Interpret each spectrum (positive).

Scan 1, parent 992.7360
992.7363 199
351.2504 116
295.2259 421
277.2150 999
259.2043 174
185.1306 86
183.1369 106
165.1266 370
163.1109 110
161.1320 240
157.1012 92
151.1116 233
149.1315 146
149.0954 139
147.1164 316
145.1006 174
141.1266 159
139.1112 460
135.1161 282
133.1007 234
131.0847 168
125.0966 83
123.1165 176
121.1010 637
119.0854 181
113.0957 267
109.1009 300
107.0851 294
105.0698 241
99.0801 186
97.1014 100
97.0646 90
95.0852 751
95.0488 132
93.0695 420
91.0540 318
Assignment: Tentative composition C57H102NO12+. It comes off at 36.4 min.
Peak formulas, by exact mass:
- m/z 91.0540 C7H7+
- m/z 93.0695 C7H9+
- m/z 95.0488 C6H7O+
- m/z 95.0852 C7H11+
- m/z 97.0646 C6H9O+
- m/z 97.1014 C7H13+
- m/z 99.0801 C6H11O+
- m/z 105.0698 C8H9+
- m/z 107.0851 C8H11+
- m/z 109.1009 C8H13+
- m/z 113.0957 C7H13O+
- m/z 119.0854 C9H11+
- m/z 121.1010 C9H13+
- m/z 123.1165 C9H15+
- m/z 125.0966 C8H13O+
- m/z 131.0847 C10H11+
- m/z 133.1007 C10H13+
- m/z 135.1161 C10H15+
- m/z 139.1112 C9H15O+
- m/z 141.1266 C9H17O+
- m/z 145.1006 C11H13+
- m/z 147.1164 C11H15+
- m/z 149.0954 C10H13O+
- m/z 149.1315 C11H17+
- m/z 151.1116 C10H15O+
- m/z 157.1012 C12H13+
- m/z 161.1320 C12H17+
- m/z 163.1109 C11H15O+
- m/z 165.1266 C11H17O+
- m/z 183.1369 C11H19O2+
- m/z 259.2043 C18H27O+
- m/z 277.2150 C18H29O2+
- m/z 295.2259 C18H31O3+
- m/z 992.7363 C57H102NO12+ precursor

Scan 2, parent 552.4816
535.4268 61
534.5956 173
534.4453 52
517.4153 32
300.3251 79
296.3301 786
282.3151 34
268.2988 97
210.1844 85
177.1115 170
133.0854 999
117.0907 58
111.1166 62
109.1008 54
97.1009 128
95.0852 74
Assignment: Tentative composition C30H66NO7+. The call may need more than this one scan. It comes off at 35.5 min.
Peak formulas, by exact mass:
- m/z 95.0852 C7H11+
- m/z 97.1009 C7H13+
- m/z 109.1008 C8H13+
- m/z 111.1166 C8H15+
- m/z 117.0907 C6H13O2+
- m/z 210.1844 C13H24NO+
- m/z 268.2988 C18H38N+
- m/z 296.3301 C20H42N+
- m/z 300.3251 C19H42NO+

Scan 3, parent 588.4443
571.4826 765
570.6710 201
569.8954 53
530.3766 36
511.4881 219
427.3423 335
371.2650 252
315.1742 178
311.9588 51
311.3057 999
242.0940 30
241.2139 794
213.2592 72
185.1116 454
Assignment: Tentative composition C32H62NO8+. Some main peaks are unassigned, so the spectrum may be mixed. It comes off at 38.4 min.

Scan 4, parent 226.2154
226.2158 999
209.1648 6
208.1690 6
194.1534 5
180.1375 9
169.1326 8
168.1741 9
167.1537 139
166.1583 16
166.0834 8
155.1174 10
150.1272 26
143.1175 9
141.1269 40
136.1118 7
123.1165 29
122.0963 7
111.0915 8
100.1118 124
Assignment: Tentative composition C14H28NO+. The call may need more than this one scan. It comes off at 35.2 min.
Peak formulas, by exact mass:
- m/z 100.1118 C6H14N+
- m/z 122.0963 C8H12N+
- m/z 123.1165 C9H15+
- m/z 141.1269 C9H17O+ (loss of C5H11N)
- m/z 166.1583 C11H20N+ (loss of C3H8O)
- m/z 168.1741 C11H22N+ (loss of C3H6O)
- m/z 226.2158 C14H28NO+ precursor

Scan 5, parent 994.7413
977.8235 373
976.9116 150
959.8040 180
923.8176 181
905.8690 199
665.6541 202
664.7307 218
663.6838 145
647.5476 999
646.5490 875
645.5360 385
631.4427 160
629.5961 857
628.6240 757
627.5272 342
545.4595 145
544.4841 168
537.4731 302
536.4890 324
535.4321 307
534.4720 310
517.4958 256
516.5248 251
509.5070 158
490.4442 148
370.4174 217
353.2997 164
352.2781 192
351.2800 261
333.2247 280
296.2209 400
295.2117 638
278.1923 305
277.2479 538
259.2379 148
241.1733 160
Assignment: Tentative composition C57H102NO12+. The selected precursor is its M+2 isotope peak. It comes off at 35.7 min.

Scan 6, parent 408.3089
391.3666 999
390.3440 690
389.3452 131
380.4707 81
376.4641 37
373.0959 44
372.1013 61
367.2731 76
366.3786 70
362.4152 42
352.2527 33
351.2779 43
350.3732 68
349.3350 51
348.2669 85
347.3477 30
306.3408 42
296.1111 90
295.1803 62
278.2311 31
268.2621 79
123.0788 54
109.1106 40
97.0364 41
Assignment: Tentative composition C24H42NO4+. Some main peaks are unassigned, so the spectrum may be mixed. It comes off at 32.4 min.

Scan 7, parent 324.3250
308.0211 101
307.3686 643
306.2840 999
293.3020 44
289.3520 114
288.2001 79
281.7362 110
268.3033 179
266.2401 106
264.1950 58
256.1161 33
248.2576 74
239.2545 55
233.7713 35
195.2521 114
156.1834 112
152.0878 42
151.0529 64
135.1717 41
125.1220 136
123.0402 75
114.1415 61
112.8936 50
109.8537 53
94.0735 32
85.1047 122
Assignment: Ion formula C21H42NO+; adduct and structure open. A better scan would help confirm this. It comes off at 35.9 min.

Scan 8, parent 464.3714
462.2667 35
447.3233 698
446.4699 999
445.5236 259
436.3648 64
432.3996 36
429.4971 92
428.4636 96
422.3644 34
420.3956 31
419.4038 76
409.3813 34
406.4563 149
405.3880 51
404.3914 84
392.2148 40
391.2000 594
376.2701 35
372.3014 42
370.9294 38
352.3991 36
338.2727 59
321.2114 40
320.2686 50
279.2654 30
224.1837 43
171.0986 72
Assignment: Tentative composition C28H50NO4+. A better scan would help confirm this. Some main peaks are unassigned, so the spectrum may be mixed. It comes off at 32.2 min.

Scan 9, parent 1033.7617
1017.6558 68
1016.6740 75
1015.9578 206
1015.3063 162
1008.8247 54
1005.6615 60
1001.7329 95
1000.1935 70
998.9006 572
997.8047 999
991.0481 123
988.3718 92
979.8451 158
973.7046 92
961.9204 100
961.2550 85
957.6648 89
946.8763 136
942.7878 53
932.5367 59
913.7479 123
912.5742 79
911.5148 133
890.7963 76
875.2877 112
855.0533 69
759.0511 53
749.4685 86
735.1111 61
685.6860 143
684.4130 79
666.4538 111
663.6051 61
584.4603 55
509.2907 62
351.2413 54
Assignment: Tentative composition C59H105N2O12+. This ion alone may not settle the call. Some main peaks are unassigned, so the spectrum may be mixed. It comes off at 35.5 min.

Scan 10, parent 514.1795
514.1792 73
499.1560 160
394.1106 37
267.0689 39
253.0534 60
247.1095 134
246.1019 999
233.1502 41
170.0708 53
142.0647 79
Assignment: Small ions: 170.0708 C10H8N3+, 142.0647 C10H8N+. Formula: undetermined. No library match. It comes off at 33.1 min.

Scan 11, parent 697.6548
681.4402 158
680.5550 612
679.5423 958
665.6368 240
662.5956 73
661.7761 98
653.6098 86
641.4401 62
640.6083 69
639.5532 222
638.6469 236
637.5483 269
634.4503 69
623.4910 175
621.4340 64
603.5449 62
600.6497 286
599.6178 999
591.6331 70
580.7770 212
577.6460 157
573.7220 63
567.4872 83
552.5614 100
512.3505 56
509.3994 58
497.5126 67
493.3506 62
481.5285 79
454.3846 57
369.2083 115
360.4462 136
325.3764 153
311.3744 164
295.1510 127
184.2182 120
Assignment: Reads as inorganic or metal-containing ion. It comes off at 37.5 min.

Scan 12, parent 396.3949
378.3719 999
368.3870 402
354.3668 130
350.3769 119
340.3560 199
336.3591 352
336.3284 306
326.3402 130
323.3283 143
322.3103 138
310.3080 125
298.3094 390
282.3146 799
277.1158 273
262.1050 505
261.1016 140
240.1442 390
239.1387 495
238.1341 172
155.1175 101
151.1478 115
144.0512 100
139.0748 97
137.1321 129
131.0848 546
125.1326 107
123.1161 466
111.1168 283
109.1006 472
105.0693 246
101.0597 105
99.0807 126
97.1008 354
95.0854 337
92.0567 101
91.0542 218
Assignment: Small ions: 155.1175 C8H15N2O+, 151.1478 C11H19+, 137.1321 C10H17+, 131.0848 C10H11+, 125.1326 C9H17+, 123.1161 C9H15+, 111.1168 C8H15+, 109.1006 C8H13+, 105.0693 C8H9+, 101.0597 C5H9O2+, 99.0807 C6H11O+, 97.1008 C7H13+, 95.0854 C7H11+, 91.0542 C7H7+. Possible markers: 91.0542 (benzyl or tropylium). Formula: undetermined. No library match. It comes off at 39.6 min.

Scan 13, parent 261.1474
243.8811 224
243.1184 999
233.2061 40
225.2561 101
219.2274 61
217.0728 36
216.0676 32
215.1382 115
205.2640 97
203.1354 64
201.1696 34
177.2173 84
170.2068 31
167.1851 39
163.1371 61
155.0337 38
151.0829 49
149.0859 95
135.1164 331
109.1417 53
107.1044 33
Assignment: Ion formula C16H21O3+; adduct and structure open. A better scan would help confirm this. Some main peaks are unassigned, so the spectrum may be mixed. It comes off at 32.1 min.

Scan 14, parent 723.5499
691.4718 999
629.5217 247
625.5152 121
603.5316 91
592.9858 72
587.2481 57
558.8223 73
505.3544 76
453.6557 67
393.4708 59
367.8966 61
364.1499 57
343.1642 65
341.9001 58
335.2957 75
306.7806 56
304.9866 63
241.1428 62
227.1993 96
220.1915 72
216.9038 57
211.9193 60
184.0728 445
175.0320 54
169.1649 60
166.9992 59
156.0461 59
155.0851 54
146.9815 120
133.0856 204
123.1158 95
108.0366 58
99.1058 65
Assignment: Small ions: 155.0851 C12H11+, 133.0856 C6H13O3+, 123.1158 C9H15+. Possible markers: 133.0856 (polyethylene glycol unit). Formula: undetermined. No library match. It comes off at 34.6 min.

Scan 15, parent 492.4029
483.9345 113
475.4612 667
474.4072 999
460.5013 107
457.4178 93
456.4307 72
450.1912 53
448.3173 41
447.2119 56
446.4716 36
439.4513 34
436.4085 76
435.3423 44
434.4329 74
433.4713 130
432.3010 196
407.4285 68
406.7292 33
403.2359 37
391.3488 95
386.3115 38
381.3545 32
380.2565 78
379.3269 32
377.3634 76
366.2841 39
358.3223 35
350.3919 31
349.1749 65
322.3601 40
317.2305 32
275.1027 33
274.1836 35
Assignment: Tentative composition C30H54NO4+. A better scan would help confirm this. Some main peaks are unassigned, so the spectrum may be mixed. It comes off at 32.2 min.

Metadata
Source: Homo sapiens
Acquired on: LTQ Orbitrap Velos
Study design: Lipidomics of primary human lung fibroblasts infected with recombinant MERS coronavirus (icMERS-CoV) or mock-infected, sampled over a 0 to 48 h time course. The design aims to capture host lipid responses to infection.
Material: primary lung fibroblasts
Treatment: icMERS-CoV infection
Time: 0 h
Method: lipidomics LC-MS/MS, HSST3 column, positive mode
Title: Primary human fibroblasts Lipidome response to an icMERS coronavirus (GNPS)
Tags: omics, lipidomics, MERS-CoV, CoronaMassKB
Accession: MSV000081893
